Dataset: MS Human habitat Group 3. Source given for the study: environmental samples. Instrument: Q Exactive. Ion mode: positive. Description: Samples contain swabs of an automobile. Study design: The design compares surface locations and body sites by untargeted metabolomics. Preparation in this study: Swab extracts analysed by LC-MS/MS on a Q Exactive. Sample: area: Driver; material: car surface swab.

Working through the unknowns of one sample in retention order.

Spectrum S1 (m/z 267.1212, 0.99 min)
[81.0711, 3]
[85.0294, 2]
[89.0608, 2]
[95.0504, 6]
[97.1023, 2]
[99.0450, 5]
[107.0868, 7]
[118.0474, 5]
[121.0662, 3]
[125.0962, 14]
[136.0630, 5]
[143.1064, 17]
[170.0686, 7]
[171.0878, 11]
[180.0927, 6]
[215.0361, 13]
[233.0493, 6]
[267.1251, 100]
Fragments with one fitting formula: 171.0878 C6H11N4O2+, 125.0962 C8H13O+. No confident formula. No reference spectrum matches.

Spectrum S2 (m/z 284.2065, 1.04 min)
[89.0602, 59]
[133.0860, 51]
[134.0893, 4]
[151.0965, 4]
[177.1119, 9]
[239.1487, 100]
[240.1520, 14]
[M+NH4]+ of C12H26O6; best candidate, uncertain: 3,6,9,12,15-Pentaoxaheptadecan-1-ol, CCOCCOCCOCCOCCOCCO. Class: Organooxygen compounds.
Possible structures for C12H26O6 [M+NH4]+ (probability): 3,6,9,12,15-Pentaoxaheptadecan-1-ol, CCOCCOCCOCCOCCOCCO 55%; other 45%
Peaks: 89.0602 C4H9O2+; 133.0860 C6H13O3+; 151.0965 C6H15O4+; 239.1487 C10H23O6+ (C2H7N lost)

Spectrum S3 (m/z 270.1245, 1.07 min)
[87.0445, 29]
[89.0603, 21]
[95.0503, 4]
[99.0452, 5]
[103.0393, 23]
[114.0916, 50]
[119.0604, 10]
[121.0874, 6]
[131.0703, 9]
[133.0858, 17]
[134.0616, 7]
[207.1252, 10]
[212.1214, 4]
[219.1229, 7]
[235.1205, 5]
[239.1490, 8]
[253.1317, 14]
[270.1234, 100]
Ion formula probably C15H16N3O2+. This scan alone may not settle the call.
